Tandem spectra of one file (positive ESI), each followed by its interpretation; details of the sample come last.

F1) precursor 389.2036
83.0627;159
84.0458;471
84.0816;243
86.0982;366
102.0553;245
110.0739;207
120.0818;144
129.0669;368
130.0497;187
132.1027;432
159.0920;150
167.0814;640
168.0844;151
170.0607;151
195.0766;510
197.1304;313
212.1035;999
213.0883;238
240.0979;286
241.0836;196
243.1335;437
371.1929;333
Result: Precursor loses H2O to 371.1929. Assigned ions: 212.1035 C9H14N3O3+, 167.0814 C8H11N2O2+. [M+H]+ of C16H28N4O7; a weak lead is Glu-Gln-Leu, CC(C)CC(NC(=O)C(CCC(N)=O)NC(=O)C(N)CCC(=O)O)C(=O)O or something close to it. Retention 0.9 min.
Ranked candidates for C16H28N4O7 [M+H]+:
  Glu-Gln-Leu, CC(C)CC(NC(=O)C(CCC(N)=O)NC(=O)C(N)CCC(=O)O)C(=O)O, p=0.18
  Gln-Glu-Ile, CCC(C)C(NC(=O)C(CCC(=O)O)NC(=O)C(N)CCC(N)=O)C(=O)O, p=0.06
  Gln-Glu-Leu, CC(C)CC(NC(=O)C(CCC(=O)O)NC(=O)C(N)CCC(N)=O)C(=O)O, p=0.05
  Glu-Gln-Ile, CCC(C)C(NC(=O)C(CCC(N)=O)NC(=O)C(N)CCC(=O)O)C(=O)O, p=0.04
  other, p=0.67

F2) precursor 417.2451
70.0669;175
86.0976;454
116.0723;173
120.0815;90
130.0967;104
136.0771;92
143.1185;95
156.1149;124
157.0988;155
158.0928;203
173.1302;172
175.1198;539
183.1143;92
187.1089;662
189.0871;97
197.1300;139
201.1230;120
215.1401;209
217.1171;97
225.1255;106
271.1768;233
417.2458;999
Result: Assigned ions: 271.1768 C12H23N4O3+, 187.1089 C8H15N2O3+, 175.1198 C6H15N4O2+, 86.0976 C5H12N+. Likely formula C17H32N6O6 ([M+H]+, ion C17H33N6O6+). Class: Polypeptides. Retention 0.8 min.

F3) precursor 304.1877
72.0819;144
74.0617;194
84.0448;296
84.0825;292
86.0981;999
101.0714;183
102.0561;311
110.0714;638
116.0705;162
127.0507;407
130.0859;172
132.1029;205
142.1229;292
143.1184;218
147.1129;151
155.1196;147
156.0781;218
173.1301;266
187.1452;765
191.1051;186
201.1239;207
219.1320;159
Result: Low-mass fragments fit 127.0507 C5H7N2O2+, 110.0714 C5H8N3+, 102.0561 C4H8NO2+. Possible markers: 110.0714 (histidine immonium). No formula scored well. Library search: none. Retention 0.6 min.

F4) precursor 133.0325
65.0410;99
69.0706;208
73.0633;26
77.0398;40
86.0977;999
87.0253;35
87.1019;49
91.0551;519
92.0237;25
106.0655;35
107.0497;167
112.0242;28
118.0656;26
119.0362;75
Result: Low-mass fragments fit 69.0706 C5H9+. No formula scored well. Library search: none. Retention 0.3 min.

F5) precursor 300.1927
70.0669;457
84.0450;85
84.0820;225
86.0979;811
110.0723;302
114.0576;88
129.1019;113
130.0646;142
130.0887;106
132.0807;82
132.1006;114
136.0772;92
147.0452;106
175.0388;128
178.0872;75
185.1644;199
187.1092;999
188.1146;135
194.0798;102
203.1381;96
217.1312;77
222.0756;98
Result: Main product ions: 187.1092 C8H15N2O3+, 110.0723 C5H8N3+, 84.0820 C5H10N+. Likely formula C14H25N3O4 ([M+H]+, ion C14H26N3O4+). Retention 0.9 min.

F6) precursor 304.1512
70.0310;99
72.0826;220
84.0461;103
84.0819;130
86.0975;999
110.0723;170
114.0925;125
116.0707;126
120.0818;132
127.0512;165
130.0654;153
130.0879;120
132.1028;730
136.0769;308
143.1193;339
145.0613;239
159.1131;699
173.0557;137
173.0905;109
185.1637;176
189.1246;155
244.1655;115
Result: Fragments: 159.1131 C7H15N2O2+, 145.0613 C5H9N2O3+, 143.1193 C7H15N2O+, 136.0769 C8H10NO+, 132.1028 C6H14NO2+, 86.0975 C5H12N+. Ion formula probably C12H22N3O6+. Retention 0.8 min.
Ranked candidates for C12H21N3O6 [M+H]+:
  Asp-Gly-Ile, CCC(C)C(NC(=O)CNC(=O)C(N)CC(=O)O)C(=O)O, p=0.10
  Gly-Asp-Ile, CCC(C)C(NC(=O)C(CC(=O)O)NC(=O)CN)C(=O)O, p=0.08
  Asp-Gly-Leu, CC(C)CC(NC(=O)CNC(=O)C(N)CC(=O)O)C(=O)O, p=0.08
  Gly-Asp-Leu, CC(C)CC(NC(=O)C(CC(=O)O)NC(=O)CN)C(=O)O, p=0.07
  other, p=0.67

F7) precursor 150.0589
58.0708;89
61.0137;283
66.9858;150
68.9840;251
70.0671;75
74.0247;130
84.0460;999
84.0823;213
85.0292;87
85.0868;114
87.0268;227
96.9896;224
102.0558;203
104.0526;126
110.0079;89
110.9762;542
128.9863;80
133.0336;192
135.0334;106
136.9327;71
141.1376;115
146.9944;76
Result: Precursor loses NH3 to 133.0336, CH2O2 to 104.0526, CH4S to 102.0558. Fragments: 102.0558 C4H8NO2+, 87.0268 C4H7S+, 66.9858 H3O2S+. Ion formula probably C5H12NO2S+. Some main peaks are unassigned, so the spectrum may be mixed. Retention 0.3 min.

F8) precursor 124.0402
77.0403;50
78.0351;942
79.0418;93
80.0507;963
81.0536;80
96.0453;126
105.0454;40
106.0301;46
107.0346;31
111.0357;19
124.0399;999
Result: Precursor loses CO to 96.0453, CO2 to 80.0507, CH2O2 to 78.0351. Assigned ions: 106.0301 C6H4NO+, 96.0453 C5H6NO+, 80.0507 C5H6N+, 78.0351 C5H4N+. Likely nicotinic acid, O=C(O)c1cccnc1 (C6H5NO2, [M+H]+). Class: Pyridines and derivatives. Retention 0.3 min.
Ranked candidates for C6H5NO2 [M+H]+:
  nicotinic acid, O=C(O)c1cccnc1, p=0.89
  other, p=0.11

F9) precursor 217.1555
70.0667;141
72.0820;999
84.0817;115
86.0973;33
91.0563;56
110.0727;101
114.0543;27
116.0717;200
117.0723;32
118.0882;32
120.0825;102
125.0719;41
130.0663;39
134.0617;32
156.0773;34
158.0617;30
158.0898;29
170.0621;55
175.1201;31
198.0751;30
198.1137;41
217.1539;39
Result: Likely formula C10H20N2O3 ([M+H]+, ion C10H21N2O3+). Class: Carboxylic acids and derivatives. This scan alone may not settle the call. Retention 0.4 min.

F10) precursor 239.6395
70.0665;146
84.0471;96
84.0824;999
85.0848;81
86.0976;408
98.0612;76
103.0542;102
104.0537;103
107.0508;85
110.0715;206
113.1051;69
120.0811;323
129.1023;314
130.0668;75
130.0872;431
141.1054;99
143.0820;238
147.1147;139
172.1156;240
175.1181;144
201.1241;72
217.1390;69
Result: No formula scored well. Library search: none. Retention 0.6 min.

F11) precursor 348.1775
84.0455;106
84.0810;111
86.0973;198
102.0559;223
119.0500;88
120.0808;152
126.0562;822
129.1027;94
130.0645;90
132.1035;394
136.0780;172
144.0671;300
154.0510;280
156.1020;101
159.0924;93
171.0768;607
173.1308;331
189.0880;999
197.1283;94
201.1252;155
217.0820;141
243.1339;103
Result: Fragment formulas: 189.0880 C7H13N2O4+, 171.0768 C7H11N2O3+, 126.0562 C6H8NO2+. [M+H]+ of C14H25N3O7; a weak lead is Ser-Glu-Ile, CCC(C)C(NC(=O)C(CCC(=O)O)NC(=O)C(N)CO)C(=O)O or something close to it. Retention 0.9 min.
Ranked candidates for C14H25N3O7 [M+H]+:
  Ser-Glu-Leu, CC(C)CC(NC(=O)C(CCC(=O)O)NC(=O)C(N)CO)C(=O)O, p=0.12
  Ser-Glu-Ile, CCC(C)C(NC(=O)C(CCC(=O)O)NC(=O)C(N)CO)C(=O)O, p=0.10
  other, p=0.78

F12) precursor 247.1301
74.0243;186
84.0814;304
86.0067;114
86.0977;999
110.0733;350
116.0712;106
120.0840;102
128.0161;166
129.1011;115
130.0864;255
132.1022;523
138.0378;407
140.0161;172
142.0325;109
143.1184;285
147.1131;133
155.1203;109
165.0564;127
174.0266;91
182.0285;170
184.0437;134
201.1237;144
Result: Peaks explained: 143.1184 C7H15N2O+, 132.1022 C6H14NO2+, 130.0864 C6H12NO2+, 86.0977 C5H12N+, 84.0814 C5H10N+, 74.0243 C2H4NO2+. Likely formula C10H18N2O5 ([M+H]+, ion C10H19N2O5+). Class: Carboxylic acids and derivatives. Retention 0.7 min.
Ranked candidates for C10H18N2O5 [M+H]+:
  beta-Asp-Ile, CCC(C)C(NC(=O)CC(N)C(=O)O)C(=O)O, p=0.05
  Asp-Ile, CCC(C)C(NC(=O)C(N)CC(=O)O)C(=O)O, p=0.05
  aspartylleucine, CC(C)CC(NC(=O)C(N)CC(=O)O)C(=O)O, p=0.05
  beta-Aspartylleucine, CC(C)CC(NC(=O)CC(N)C(=O)O)C(=O)O, p=0.04
  other, p=0.81

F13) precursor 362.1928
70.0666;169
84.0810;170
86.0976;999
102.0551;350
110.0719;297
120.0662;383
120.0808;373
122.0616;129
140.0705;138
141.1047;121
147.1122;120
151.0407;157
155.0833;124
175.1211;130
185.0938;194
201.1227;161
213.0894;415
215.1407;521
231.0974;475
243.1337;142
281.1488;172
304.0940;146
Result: Peaks explained: 231.0974 C9H15N2O5+, 215.1407 C10H19N2O3+, 86.0976 C5H12N+. Ion formula probably C15H28N3O7+. Retention 0.6 min.
Ranked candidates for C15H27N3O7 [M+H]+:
  Ile-Glu-Thr, CCC(C)C(N)C(=O)NC(CCC(=O)O)C(=O)NC(C(=O)O)C(C)O, p=0.21
  Leu-Glu-Thr, CC(C)CC(N)C(=O)NC(CCC(=O)O)C(=O)NC(C(=O)O)C(C)O, p=0.14
  Thr-Glu-Ile, CCC(C)C(NC(=O)C(CCC(=O)O)NC(=O)C(N)C(C)O)C(=O)O, p=0.05
  Glu-Leu-Thr, CC(C)CC(NC(=O)C(N)CCC(=O)O)C(=O)NC(C(=O)O)C(C)O, p=0.03
  other, p=0.57

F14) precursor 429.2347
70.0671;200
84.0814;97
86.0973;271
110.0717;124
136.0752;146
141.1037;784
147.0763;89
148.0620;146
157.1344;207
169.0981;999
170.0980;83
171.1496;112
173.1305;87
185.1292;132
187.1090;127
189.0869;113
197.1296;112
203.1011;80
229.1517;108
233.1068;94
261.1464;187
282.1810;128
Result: Low-mass fragments fit 141.1037 C7H13N2O+, 110.0717 C5H8N3+, 86.0973 C5H12N+. Possible markers: 86.0973 (leucine or isoleucine immonium). No formula scored well. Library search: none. Retention 1.2 min.

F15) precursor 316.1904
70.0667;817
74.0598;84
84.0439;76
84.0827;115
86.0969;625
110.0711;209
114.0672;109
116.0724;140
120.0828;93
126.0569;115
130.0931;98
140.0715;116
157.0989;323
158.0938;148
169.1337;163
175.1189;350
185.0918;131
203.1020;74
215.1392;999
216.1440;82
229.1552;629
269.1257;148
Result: Low-mass fragments fit 110.0711 C5H8N3+, 86.0969 C5H12N+, 74.0598 C3H8NO+. Possible markers: 110.0711 (histidine immonium), 86.0969 (leucine or isoleucine immonium). No formula scored well. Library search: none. Retention 1.3 min.

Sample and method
Source: Mus musculus
Acquired on: maXis
Study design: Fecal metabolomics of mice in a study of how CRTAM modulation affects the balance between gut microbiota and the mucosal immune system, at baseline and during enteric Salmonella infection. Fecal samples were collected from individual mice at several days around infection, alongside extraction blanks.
This injection: material: feces; treatment: Salmonella infection; extract: 50% methanol; sex: female; time: day 15; method: C18 reverse phase, positive ESI, Bruker maXis Impact; health: unhealthy (Salmonella infected)
Title: SEED - Mouse Fecal Samples
